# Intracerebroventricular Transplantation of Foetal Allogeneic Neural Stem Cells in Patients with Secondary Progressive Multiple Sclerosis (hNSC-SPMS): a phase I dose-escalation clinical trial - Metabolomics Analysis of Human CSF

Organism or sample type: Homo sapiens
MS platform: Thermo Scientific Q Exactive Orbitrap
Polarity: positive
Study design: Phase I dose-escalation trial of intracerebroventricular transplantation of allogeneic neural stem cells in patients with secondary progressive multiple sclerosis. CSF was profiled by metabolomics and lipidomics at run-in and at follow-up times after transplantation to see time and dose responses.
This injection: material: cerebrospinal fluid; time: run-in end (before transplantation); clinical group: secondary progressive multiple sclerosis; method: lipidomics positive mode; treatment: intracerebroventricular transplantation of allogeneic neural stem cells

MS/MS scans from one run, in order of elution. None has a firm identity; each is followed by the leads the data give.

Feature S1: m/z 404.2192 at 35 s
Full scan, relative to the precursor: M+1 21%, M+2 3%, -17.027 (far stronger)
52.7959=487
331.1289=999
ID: Best ion formula, uncertain: C21H30N3O5+. This ion alone may not settle the call.
Peaks:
- 331.1289 = C17H19N2O5+ (C4H11N lost)

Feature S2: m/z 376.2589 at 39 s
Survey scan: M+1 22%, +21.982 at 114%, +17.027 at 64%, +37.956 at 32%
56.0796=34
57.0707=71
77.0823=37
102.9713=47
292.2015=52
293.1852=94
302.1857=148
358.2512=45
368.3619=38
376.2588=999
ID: Best ion formula, uncertain: C21H34N3O3+. The call may need more than this one scan.

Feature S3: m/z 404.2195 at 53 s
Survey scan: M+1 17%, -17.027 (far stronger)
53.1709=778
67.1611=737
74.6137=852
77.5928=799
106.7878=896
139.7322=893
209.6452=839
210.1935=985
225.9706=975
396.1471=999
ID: Best ion formula, uncertain: C21H30N3O5+. This ion alone may not settle the call. Some main peaks are unassigned, so the spectrum may be mixed.
